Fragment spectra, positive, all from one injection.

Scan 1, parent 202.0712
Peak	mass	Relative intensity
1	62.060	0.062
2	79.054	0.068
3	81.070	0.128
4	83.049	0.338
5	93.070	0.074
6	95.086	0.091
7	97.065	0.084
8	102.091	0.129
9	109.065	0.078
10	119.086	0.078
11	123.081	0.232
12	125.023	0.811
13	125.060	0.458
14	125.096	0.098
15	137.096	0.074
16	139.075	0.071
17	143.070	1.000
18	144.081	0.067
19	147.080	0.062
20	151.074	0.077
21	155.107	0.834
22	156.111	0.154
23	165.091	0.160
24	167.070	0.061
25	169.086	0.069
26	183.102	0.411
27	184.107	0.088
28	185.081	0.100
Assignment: C8H12NO5+; most likely C8H8O5 as [M+NH4]+. No structure assigned. Elutes at 2.3 min.
Annotated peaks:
  143.070 C7H11O3+ (loss of CHNO2)
  125.060 C7H9O2+ (loss of CH3NO3)
  125.023 C6H5O3+ (loss of C2H7NO2)
  109.065 C7H9O+ (loss of CH3NO4)
  97.065 C6H9O+
  95.086 C7H11+
  93.070 C7H9+
  83.049 C5H7O+
  81.070 C6H9+
  79.054 C6H7+

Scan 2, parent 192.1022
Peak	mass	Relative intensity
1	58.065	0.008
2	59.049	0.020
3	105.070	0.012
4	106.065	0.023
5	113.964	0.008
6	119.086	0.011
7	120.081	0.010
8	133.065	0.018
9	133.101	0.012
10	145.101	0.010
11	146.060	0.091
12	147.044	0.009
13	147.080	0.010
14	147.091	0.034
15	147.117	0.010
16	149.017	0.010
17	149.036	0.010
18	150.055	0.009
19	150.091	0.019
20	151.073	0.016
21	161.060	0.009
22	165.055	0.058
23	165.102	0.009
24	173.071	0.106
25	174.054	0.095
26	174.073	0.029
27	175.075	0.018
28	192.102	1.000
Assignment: Ion formula probably C11H14NO2+. Elutes at 2.3 min.

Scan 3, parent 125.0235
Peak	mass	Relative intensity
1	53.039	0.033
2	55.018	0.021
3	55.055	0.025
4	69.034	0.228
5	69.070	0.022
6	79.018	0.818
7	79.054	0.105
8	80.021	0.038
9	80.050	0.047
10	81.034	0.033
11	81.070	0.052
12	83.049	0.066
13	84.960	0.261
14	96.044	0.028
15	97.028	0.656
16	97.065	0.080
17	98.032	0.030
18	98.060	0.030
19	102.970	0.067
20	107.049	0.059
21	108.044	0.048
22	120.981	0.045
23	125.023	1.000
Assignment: C6H5O3+; most likely C6H4O3 as [M+H]+. No structure assigned. Elutes at 2.3 min.
Annotated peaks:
  125.023 C6H5O3+ (precursor)
  97.028 C5H5O2+ (loss of CO)
  81.034 C5H5O+ (loss of CO2)
  79.018 C5H3O+ (loss of CH2O2)
  69.034 C4H5O+ (loss of C2O2)
Chance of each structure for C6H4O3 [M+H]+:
  2,5-Furandicarboxaldehyde, O=Cc1ccc(C=O)o1 5%
  6-oxopyran-3-carbaldehyde, O=Cc1ccc(=O)oc1 4%
  2-(5-oxofuran-2-ylidene)acetaldehyde, O=CC=C1C=CC(=O)O1 4%
  7,8-dioxabicyclo[4.2.0]octa-1,3,5-trien-2-ol, Oc1cccc2ooc12 3%
  other 84%

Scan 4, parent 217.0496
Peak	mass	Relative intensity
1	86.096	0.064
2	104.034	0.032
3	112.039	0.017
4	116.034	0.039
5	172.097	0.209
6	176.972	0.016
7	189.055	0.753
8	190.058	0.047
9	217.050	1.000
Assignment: Ion formula probably C12H9O4+. Elutes at 2.3 min.
Annotated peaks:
  217.050 C12H9O4+ (precursor)
  189.055 C11H9O3+ (loss of CO)

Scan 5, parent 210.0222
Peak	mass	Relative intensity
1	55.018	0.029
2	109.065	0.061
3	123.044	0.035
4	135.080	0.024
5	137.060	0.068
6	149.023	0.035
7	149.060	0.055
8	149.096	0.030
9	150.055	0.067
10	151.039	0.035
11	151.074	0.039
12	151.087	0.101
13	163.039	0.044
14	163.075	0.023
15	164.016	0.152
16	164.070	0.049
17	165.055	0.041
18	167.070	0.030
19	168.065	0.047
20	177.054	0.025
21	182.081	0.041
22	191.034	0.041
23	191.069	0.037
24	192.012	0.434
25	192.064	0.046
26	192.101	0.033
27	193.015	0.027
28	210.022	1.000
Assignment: C9H8NO3S+; most likely C9H7NO3S as [M+H]+. No structure assigned. Elutes at 2.3 min.
Annotated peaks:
  210.022 C9H8NO3S+ (precursor)
  192.012 C9H6NO2S+ (loss of H2O)
  164.016 C8H6NOS+ (loss of CH2O2)
  163.039 C9H7O3+ (loss of HNS)
  151.039 C8H7O3+ (loss of CHNS)
  150.055 C8H8NO2+ (loss of COS)
  149.023 C8H5O3+ (loss of CH3NS)
  123.044 C7H7O2+ (loss of C2HNOS)
  55.018 C3H3O+

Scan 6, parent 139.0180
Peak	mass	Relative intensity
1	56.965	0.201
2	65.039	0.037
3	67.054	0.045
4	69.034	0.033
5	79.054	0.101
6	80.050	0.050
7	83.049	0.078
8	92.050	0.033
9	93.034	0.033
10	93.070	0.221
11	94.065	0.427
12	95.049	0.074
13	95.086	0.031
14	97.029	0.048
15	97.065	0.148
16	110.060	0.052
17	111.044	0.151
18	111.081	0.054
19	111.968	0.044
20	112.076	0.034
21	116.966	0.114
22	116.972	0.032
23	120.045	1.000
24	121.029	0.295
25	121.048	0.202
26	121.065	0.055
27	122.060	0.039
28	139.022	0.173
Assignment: Unassigned. Elutes at 2.3 min.

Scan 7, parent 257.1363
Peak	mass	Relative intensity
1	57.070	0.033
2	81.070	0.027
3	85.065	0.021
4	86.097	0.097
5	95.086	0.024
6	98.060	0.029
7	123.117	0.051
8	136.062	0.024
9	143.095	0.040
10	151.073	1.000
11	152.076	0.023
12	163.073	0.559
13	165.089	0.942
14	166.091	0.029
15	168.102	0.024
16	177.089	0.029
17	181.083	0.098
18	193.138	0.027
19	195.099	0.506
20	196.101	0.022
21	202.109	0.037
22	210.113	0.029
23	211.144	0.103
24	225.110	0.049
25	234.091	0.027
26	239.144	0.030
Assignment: Ion formula probably C9H17N6O3+. Elutes at 2.3 min.
Annotated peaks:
  225.110 C8H13N6O2+ (loss of CH4O)
  195.099 C7H11N6O+ (loss of C2H6O2)
  181.083 C6H9N6O+ (loss of C3H8O2)
  165.089 C6H9N6+ (loss of C3H8O3)
  163.073 C6H7N6+ (loss of C3H10O3)
  86.097 C5H12N+
Chance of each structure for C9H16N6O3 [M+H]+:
  COCNc1nc(NCC=O)nc(NCOC)n1 11%
  N-[4,6-bis(methoxymethylamino)-1,3,5-triazin-2-yl]acetamide, COCNc1nc(NCOC)nc(NC(C)=O)n1 5%
  other 84%

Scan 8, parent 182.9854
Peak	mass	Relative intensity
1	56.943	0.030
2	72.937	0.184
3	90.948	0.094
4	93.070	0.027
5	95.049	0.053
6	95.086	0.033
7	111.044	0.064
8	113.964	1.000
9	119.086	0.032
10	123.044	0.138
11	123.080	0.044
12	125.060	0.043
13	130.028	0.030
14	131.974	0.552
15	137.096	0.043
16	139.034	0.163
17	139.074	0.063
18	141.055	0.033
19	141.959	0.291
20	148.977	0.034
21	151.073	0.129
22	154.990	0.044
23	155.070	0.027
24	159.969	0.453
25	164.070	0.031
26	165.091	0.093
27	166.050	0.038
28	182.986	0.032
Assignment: Probably not a sample metabolite as such: iron adduct ion, FeC5H7N2O2+. This scan alone may not settle the call. Elutes at 2.3 min.

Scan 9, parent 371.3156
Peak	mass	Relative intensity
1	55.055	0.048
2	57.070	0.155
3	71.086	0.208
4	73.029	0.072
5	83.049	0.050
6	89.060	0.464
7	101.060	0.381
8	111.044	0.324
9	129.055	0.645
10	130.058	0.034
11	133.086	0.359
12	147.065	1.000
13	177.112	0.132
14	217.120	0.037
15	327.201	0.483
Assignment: Likely Di(2-ethylhexyl) adipate, CCCCC(CC)COC(=O)CCCCC(=O)OCC(CC)CCCC (C22H42O4, [M+H]+). Class: Fatty Acyls. Elutes at 2.3 min.
Annotated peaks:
  147.065 C6H11O4+
  129.055 C6H9O3+
  111.044 C6H7O2+
  101.060 C5H9O2+
  83.049 C5H7O+
  73.029 C3H5O2+
  71.086 C5H11+
  57.070 C4H9+ (piece *CCCC)
  55.055 C4H7+
Chance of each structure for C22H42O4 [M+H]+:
  Di(2-ethylhexyl) adipate, CCCCC(CC)COC(=O)CCCCC(=O)OCC(CC)CCCC 84%
  other 16%

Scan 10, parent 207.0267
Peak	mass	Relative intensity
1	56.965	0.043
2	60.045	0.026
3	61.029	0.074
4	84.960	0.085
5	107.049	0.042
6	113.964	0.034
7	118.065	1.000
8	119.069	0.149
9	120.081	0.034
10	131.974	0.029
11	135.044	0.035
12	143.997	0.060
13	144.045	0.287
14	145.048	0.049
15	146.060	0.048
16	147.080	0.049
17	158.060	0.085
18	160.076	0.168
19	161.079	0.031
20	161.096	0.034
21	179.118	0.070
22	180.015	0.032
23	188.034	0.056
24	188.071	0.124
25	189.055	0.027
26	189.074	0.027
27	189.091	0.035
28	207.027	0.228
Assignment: Ion formula probably C8H8NaO5+. This ion alone may not settle the call. Some main peaks are unassigned, so the spectrum may be mixed. Elutes at 2.3 min.

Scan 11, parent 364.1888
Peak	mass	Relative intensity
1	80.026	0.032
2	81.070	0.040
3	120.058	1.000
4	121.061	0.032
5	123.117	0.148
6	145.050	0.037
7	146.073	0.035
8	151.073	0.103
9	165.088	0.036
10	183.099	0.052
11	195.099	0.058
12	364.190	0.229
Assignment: C17H31ClNO5+; most likely C17H30ClNO5 as [M+H]+. No structure assigned. Elutes at 2.4 min.
Annotated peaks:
  364.190 C17H31ClNO5+ (precursor)
  123.117 C9H15+
  120.058 C5H11ClN+
Chance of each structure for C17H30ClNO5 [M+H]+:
  CC1(C)CC(OC(=O)CCC(=O)OCCO)CC(C)(C)N1CCCl (in silico) 18%
  other 82%

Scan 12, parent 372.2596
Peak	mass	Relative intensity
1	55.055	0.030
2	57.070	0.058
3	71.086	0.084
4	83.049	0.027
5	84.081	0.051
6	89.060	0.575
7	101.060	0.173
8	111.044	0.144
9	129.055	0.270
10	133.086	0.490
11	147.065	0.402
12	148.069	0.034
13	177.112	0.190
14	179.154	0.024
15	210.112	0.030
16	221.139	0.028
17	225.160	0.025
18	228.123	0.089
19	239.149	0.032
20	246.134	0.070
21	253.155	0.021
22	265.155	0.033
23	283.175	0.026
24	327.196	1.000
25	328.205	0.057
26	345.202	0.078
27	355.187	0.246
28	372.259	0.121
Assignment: C16H38NO8+; most likely C16H34O8 as [M+NH4]+. No structure assigned. Class: Organooxygen compounds. This scan alone may not settle the call. Elutes at 2.4 min.
Annotated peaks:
  372.259 C16H38NO8+ (precursor)
  177.112 C8H17O4+
  147.065 C6H11O4+
  133.086 C6H13O3+
  129.055 C6H9O3+
  111.044 C6H7O2+
  101.060 C5H9O2+
  89.060 C4H9O2+
  71.086 C5H11+
  57.070 C4H9+
Chance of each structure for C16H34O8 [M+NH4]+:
  CCOCCOCCOCCOCCOCCOCCOCCO 16%
  other 84%

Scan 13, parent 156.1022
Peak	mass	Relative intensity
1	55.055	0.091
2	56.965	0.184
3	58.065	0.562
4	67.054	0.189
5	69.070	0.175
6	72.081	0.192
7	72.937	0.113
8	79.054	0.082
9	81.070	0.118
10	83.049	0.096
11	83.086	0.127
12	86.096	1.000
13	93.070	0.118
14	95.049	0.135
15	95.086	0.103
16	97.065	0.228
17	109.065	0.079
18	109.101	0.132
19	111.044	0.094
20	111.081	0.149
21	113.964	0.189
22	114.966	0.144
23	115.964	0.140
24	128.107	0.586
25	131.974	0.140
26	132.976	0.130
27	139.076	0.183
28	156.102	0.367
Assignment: [M+H]+ of C8H13NO2; a weak lead is Bemegride, CCC1(C)CC(=O)NC(=O)C1 or something close to it. Elutes at 2.4 min.
Annotated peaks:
  156.102 C8H14NO2+ (precursor)
  139.076 C8H11O2+ (loss of NH3)
  128.107 C7H14NO+ (loss of CO)
  111.081 C7H11O+ (loss of CH3NO)
  111.044 C6H7O2+ (loss of C2H7N)
  109.065 C7H9O+ (loss of CH5NO)
  97.065 C6H9O+ (loss of C2H5NO)
  95.086 C7H11+ (loss of CH3NO2)
  95.049 C6H7O+ (loss of C2H7NO)
  93.070 C7H9+ (loss of CH5NO2)
  86.096 C5H12N+ (loss of C3H2O2)
  83.086 C6H11+ (loss of C2H3NO2)
  83.049 C5H7O+ (loss of C3H7NO)
  81.070 C6H9+ (loss of C2H5NO2)
  79.054 C6H7+ (loss of C2H7NO2)
  72.081 C4H10N+ (loss of C4H4O2)
  69.070 C5H9+ (loss of C3H5NO2)
  67.054 C5H7+ (loss of C3H7NO2)
  58.065 C3H8N+ (loss of C5H6O2)
  55.055 C4H7+
Chance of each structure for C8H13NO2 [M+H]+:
  Bemegride, CCC1(C)CC(=O)NC(=O)C1 34%
  3,3-diethylpyrrolidine-2,5-dione, CCC1(CC)CC(=O)NC1=O 5%
  other 61%

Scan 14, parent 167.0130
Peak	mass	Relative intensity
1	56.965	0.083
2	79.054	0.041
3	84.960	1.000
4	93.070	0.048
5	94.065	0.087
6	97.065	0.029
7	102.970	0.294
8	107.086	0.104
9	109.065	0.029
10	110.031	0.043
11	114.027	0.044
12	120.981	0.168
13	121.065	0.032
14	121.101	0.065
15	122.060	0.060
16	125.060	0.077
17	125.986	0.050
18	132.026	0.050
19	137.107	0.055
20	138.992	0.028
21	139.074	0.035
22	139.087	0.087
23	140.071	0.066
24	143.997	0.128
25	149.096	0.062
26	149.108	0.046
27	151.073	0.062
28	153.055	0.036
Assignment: Likely inorganic or metal-containing ion. Elutes at 2.4 min.

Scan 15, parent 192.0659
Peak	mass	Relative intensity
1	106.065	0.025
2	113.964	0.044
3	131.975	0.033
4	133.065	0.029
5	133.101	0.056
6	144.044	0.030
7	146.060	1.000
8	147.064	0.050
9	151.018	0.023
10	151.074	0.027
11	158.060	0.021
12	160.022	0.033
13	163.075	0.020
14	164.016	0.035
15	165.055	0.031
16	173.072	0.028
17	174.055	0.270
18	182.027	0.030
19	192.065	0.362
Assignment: Likely (2-oxo-2,3-dihydro-1H-indol-3-yl)acetic acid, O=C(O)CC1C(O)=Nc2ccccc21 (C10H9NO3, [M+H]+). Class: Indoles and derivatives. Elutes at 2.4 min.
Annotated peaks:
  192.065 C10H10NO3+ (precursor)
  174.055 C10H8NO2+ (loss of H2O)
  146.060 C9H8NO+ (loss of CH2O2)
Chance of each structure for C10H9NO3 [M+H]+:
  (2-oxo-2,3-dihydro-1H-indol-3-yl)acetic acid, O=C(O)CC1C(O)=Nc2ccccc21 70%
  other 30%

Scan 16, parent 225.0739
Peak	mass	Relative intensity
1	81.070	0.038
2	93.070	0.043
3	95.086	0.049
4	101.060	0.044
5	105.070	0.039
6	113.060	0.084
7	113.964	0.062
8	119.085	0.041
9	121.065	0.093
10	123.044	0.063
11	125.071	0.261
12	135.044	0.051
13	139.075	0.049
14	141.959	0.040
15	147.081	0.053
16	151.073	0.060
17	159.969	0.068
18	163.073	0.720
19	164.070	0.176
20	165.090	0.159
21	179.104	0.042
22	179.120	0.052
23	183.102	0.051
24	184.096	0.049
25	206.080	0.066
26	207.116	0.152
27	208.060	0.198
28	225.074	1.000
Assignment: Ion formula probably C9H14NaO5+. This scan alone may not settle the call. Elutes at 2.4 min.

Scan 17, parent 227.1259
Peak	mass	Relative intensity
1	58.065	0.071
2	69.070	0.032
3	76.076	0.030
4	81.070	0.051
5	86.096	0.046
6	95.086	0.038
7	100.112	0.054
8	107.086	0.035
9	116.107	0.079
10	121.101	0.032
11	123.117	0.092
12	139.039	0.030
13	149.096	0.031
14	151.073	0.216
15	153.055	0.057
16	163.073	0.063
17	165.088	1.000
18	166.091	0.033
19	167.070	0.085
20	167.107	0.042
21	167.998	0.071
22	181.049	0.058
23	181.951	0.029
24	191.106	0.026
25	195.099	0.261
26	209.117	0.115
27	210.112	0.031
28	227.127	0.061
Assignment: Neutral losses: CH4O to 195.099. Low-mass fragments fit 153.055 C8H9O3+, 123.117 C9H15+, 116.107 C6H14NO+, 81.070 C6H9+, 58.065 C3H8N+. Elutes at 2.4 min.

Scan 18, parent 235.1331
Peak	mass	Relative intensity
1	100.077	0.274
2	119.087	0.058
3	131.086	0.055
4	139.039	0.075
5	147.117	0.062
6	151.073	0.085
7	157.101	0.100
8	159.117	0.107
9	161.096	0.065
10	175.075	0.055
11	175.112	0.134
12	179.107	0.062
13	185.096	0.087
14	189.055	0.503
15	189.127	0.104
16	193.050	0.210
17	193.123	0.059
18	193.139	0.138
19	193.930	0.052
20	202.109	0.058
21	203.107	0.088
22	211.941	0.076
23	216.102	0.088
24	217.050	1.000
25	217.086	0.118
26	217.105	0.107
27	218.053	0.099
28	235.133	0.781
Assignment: Ion formula C14H19O3+; adduct and structure open. This scan alone may not settle the call. Some main peaks are unassigned, so the spectrum may be mixed. Elutes at 2.4 min.

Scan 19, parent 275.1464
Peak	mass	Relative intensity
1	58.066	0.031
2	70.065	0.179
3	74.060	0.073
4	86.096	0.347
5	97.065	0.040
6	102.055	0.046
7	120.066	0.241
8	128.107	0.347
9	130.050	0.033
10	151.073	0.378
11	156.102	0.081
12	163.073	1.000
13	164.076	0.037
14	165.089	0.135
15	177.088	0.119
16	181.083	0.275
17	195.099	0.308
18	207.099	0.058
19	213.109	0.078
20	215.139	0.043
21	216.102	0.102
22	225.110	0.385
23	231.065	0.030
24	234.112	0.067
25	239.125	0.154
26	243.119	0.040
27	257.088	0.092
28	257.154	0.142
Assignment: Ion formula probably C9H19N6O4+. Elutes at 2.4 min.
Annotated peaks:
  243.119 C8H15N6O3+ (loss of CH4O)
  239.125 C9H15N6O2+ (loss of 2 H2O)
  225.110 C8H13N6O2+ (loss of CH6O2)
  213.109 C7H13N6O2+ (loss of C2H6O2)
  207.099 C8H11N6O+ (loss of CH8O3)
  195.099 C7H11N6O+ (loss of C2H8O3)
  181.083 C6H9N6O+ (loss of C3H10O3)
  177.088 C7H9N6+ (loss of C2H10O4)
  165.089 C6H9N6+
  163.073 C6H7N6+
  120.066 C4H10NO3+
  102.055 C4H8NO2+
  86.096 C5H12N+
  74.060 C3H8NO+
  70.065 C4H8N+
Chance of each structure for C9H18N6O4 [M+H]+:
  COCN(CO)c1nc(N)nc(N(CO)COC)n1 (in silico) 9%
  COCN(COC)c1nc(N)nc(N(CO)CO)n1 7%
  COCNc1nc(NCOC)nc(N(CO)CO)n1 4%
  other 80%

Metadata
Organism: Alternaria
Instrument: Q Exactive
Run details: extract: ethyl acetate; time: 3 weeks; method: C18 reverse phase, positive ESI, Q Exactive; material: fungal culture extract
Project: Chemical and Genetic Fungal Diversity
